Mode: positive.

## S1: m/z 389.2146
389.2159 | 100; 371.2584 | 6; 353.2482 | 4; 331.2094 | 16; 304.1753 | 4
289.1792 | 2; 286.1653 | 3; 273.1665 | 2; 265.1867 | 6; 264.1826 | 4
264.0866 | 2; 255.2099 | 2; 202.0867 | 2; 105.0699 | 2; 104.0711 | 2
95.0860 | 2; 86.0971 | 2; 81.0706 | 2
By mass alone: 105.0699 C8H9+, 104.0711 C4H10NO2+, 95.0860 C7H11+, 86.0971 C5H12N+, 81.0706 C6H9+. RT = 5.1 min

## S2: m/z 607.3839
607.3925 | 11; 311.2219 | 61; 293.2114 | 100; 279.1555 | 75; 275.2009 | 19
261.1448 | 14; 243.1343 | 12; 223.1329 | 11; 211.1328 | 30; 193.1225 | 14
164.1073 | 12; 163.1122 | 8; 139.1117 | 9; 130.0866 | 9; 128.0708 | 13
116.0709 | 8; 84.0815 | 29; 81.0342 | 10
By mass alone: 164.1073 C10H14NO+, 163.1122 C11H15O+, 130.0866 C6H12NO2+, 128.0708 C6H10NO2+, 116.0709 C5H10NO2+, 84.0815 C5H10N+, 81.0342 C5H5O+. RT = 5.2 min

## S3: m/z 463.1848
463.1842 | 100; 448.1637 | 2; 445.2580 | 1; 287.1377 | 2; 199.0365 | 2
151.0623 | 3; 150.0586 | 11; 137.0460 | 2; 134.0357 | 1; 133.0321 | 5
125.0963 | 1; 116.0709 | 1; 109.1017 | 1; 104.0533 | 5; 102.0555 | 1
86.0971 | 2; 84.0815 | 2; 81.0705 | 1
Ion formula probably C24H28N2NaO6+. RT = 5.2 min

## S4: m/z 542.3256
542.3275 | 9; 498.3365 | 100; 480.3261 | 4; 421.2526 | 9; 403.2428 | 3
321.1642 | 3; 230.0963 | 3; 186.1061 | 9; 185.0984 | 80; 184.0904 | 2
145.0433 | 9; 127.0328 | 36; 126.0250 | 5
Neutral losses: CO2 to 498.3365. Candidate ion formulas, none certain: C27H48N3O6S+ 0.17. RT = 5.2 min

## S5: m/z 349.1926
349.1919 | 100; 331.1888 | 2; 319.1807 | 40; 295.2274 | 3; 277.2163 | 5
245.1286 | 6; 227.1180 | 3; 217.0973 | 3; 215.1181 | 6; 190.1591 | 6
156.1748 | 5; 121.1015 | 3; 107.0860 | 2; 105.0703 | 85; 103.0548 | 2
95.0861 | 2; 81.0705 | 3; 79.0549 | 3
By mass alone: 156.1748 C10H22N+, 105.0703 C8H9+. Candidate ion formulas, none certain: C22H25N2O2+ 0.12. RT = 5.3 min

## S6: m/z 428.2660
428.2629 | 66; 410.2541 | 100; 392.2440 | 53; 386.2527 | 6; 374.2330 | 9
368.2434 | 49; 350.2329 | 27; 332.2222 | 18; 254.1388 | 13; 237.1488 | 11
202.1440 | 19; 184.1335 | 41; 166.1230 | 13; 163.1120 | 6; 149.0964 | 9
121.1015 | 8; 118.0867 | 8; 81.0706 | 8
By mass alone: 166.1230 C10H16NO+, 163.1120 C11H15O+, 149.0964 C10H13O+, 121.1015 C9H13+, 118.0867 C5H12NO2+, 81.0706 C6H9+. Candidate ion formulas, none certain: C22H38NO7+ 0.60. Top candidate: [M+H]+ of C22H37NO7. RT = 5.4 min

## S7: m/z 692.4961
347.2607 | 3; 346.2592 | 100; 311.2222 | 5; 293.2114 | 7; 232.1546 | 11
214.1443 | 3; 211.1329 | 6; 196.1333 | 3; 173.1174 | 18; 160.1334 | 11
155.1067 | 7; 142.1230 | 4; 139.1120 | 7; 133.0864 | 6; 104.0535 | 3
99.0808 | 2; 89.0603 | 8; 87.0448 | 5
By mass alone: 139.1120 C9H15O+, 133.0864 C6H13O3+, 89.0603 C4H9O2+. Candidate ion formulas, none certain: C36H70NO11+ 0.45. RT = 5.4 min

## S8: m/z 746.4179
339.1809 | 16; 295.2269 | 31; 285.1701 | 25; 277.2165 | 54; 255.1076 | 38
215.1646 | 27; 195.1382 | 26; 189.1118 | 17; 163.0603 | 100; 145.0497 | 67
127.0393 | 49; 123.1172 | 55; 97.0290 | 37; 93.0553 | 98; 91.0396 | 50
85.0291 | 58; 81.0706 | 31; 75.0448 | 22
Ion formula probably C33H64NO17+. (p = 0.52). RT = 5.5 min

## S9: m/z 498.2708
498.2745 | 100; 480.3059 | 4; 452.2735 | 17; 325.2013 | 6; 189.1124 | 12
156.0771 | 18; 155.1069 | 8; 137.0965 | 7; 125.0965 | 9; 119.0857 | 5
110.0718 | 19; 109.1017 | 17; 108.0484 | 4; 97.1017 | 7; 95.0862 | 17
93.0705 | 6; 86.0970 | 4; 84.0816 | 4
By mass alone: 156.0771 C6H10N3O2+, 155.1069 C9H15O2+, 137.0965 C9H13O+, 125.0965 C8H13O+, 109.1017 C8H13+, 97.1017 C7H13+, 95.0862 C7H11+, 93.0705 C7H9+. RT = 5.7 min

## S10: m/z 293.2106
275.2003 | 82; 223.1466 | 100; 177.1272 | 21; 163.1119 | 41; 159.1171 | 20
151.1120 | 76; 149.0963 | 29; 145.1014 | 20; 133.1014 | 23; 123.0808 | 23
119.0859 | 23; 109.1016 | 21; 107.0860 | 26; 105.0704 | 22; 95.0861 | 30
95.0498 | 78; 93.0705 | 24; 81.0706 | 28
Neutral losses: H2O to 275.2003. Ion formula C18H29O3+; adduct and structure open. (p = 1.00). RT = 5.7 min

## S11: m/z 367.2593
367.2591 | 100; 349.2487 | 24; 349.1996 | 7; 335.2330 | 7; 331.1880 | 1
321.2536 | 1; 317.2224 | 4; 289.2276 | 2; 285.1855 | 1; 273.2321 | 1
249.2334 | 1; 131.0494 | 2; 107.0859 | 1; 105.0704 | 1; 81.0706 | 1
Neutral losses: H2O to 349.2487, CH4O to 335.2330. Likely formula C20H34N2O4 ([M+H]+, ion C20H35N2O4+). (p = 0.75). RT = 5.9 min.
Ranked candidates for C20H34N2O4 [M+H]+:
- CCCCCCC1CCC2(NC(=O)NC2=O)C1CCCCCCC(=O)O, p=0.23
- COC(=O)C=CCCCCC1CNC(=O)N1CCC(O)C1CCCCC1, p=0.03
- none of these, p=0.74

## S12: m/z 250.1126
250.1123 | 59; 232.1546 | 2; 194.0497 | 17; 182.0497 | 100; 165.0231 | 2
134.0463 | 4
Neutral losses: C4H8 to 194.0497, C5H8 to 182.0497. [M+H]+ of C11H15N5S; best candidate, uncertain: N-(3-methylbut-2-enyl)-2-methylsulfanyl-7H-purin-6-amine, CSc1nc(NCC=C(C)C)c2[nH]cnc2n1. (p = 0.61). RT = 6.0 min.
Ranked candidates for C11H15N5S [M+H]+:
- N-(3-methylbut-2-enyl)-2-methylsulfanyl-7H-purin-6-amine, CSc1nc(NCC=C(C)C)c2[nH]cnc2n1, p=0.61
- none of these, p=0.39

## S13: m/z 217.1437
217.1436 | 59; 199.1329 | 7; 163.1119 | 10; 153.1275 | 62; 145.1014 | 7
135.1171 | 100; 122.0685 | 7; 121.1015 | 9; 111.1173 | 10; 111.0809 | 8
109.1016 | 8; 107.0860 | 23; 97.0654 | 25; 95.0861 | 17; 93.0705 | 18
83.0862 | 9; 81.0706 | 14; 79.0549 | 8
Neutral losses: 3 H2O to 163.1119, CH2O2 + H2O to 153.1275. Likely Undecanedioic acid, O=C(O)CCCCCCCCCC(=O)O (C11H20O4, [M+H]+). Class: Fatty Acyls. (p = 0.75). RT = 6.0 min.
Ranked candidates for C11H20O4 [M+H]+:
- Undecanedioic acid, O=C(O)CCCCCCCCCC(=O)O, p=0.75
- none of these, p=0.25

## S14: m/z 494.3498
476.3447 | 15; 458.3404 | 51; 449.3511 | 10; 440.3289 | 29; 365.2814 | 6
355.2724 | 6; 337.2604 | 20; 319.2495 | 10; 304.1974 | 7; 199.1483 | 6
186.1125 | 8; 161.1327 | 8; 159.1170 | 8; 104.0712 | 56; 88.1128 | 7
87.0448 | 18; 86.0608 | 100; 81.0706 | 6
Ion formula probably C28H48NO6+. (p = 0.55). RT = 6.0 min

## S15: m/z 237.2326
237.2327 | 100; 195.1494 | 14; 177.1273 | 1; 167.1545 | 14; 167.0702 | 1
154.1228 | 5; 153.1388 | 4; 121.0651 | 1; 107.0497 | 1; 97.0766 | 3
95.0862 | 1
By mass alone: 167.1545 C10H19N2+, 153.1388 C9H17N2+, 97.0766 C5H9N2+. RT = 6.1 min

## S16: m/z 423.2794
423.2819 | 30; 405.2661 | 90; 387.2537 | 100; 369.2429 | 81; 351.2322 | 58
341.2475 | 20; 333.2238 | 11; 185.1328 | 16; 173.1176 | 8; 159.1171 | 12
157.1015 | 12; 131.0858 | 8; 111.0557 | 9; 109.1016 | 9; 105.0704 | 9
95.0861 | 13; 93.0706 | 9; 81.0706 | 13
By mass alone: 159.1171 C12H15+, 157.1015 C12H13+, 111.0557 C5H7N2O+, 109.1016 C8H13+, 105.0704 C8H9+, 95.0861 C7H11+, 93.0706 C7H9+, 81.0706 C6H9+. RT = 6.2 min

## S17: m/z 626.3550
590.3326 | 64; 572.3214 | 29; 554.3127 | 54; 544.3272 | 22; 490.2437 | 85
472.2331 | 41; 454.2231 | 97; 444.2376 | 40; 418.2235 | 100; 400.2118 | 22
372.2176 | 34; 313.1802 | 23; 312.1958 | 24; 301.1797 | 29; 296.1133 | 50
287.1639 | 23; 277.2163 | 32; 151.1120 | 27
By mass alone: 151.1120 C10H15O+. Candidate ion formulas, none certain: C32H52NO11+ 0.35. RT = 6.2 min

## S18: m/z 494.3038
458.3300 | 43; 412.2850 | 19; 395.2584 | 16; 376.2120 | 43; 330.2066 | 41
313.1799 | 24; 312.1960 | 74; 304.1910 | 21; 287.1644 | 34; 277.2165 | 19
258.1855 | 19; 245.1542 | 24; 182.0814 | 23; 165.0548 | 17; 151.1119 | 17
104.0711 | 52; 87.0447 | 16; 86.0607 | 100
By mass alone: 104.0711 C4H10NO2+, 87.0447 C4H7O2+, 86.0607 C4H8NO+. Candidate ion formulas, none certain: C27H45NO5P+ 0.61; C26H44N3O4S+ 0.10. Top candidate: [M+H]+ of C27H44NO5P. RT = 6.2 min

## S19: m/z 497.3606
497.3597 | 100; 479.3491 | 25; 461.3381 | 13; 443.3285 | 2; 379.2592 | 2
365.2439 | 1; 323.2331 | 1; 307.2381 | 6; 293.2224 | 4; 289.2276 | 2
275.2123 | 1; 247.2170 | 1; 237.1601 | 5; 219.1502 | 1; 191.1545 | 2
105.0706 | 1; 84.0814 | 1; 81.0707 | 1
Likely formula C27H48N2O6 ([M+H]+, ion C27H49N2O6+). (p = 0.70). RT = 6.3 min

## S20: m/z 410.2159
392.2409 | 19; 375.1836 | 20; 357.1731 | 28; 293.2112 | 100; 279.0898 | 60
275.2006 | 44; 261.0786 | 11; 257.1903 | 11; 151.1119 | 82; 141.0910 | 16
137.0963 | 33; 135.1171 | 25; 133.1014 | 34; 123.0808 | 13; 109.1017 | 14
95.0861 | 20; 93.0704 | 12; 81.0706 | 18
By mass alone: 137.0963 C9H13O+, 135.1171 C10H15+, 133.1014 C10H13+, 123.0808 C8H11O+, 109.1017 C8H13+, 95.0861 C7H11+, 93.0704 C7H9+, 81.0706 C6H9+. RT = 6.4 min

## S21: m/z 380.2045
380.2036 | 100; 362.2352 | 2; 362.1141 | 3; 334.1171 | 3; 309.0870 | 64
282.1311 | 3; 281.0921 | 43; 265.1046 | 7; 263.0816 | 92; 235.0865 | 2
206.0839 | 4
Ion formula C18H31NNaO6+; adduct and structure open. This scan alone may not settle the call. Much of the strong signal is not assigned to this ion. RT = 6.4 min

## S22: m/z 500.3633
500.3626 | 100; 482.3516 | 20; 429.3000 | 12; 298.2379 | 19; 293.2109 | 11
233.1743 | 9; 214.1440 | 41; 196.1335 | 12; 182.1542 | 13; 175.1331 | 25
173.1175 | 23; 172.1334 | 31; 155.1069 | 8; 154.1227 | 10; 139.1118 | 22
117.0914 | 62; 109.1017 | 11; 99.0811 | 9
By mass alone: 155.1069 C9H15O2+, 117.0914 C6H13O2+, 109.1017 C8H13+, 99.0811 C6H11O+. RT = 6.4 min

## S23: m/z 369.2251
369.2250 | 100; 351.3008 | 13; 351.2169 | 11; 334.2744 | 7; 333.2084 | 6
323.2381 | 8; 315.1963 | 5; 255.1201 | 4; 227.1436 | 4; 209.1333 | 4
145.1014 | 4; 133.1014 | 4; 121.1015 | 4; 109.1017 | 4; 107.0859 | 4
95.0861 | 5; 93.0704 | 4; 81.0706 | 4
By mass alone: 145.1014 C11H13+, 133.1014 C10H13+, 121.1015 C9H13+, 109.1017 C8H13+, 107.0859 C8H11+, 95.0861 C7H11+, 93.0704 C7H9+, 81.0706 C6H9+. RT = 6.4 min

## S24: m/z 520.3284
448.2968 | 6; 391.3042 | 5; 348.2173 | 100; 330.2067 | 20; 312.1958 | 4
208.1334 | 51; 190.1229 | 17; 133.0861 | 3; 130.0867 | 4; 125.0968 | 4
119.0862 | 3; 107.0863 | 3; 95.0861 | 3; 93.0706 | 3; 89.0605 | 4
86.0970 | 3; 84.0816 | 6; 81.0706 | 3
Ion formula probably C29H46NO7+. This spectrum alone may not be enough to confirm it. (p = 0.53). RT = 6.5 min

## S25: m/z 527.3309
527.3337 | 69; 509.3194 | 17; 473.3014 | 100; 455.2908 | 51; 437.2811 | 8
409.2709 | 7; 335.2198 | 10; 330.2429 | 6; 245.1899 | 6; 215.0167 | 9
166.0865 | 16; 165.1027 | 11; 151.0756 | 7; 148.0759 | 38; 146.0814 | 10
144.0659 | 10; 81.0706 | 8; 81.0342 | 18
Neutral losses: H2O to 509.3194, 3 H2O to 473.3014. Ion formula probably C27H47N2O8+. (p = 0.69). RT = 6.5 min

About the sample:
Source: Mus musculus
Mass spectrometer: Q Exactive
Study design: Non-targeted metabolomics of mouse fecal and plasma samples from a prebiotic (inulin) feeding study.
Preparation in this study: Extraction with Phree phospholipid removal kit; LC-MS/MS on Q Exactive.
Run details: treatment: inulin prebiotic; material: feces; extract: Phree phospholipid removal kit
Dataset: Plasma and Fecal Samples
Tags: metabolomics, plasma
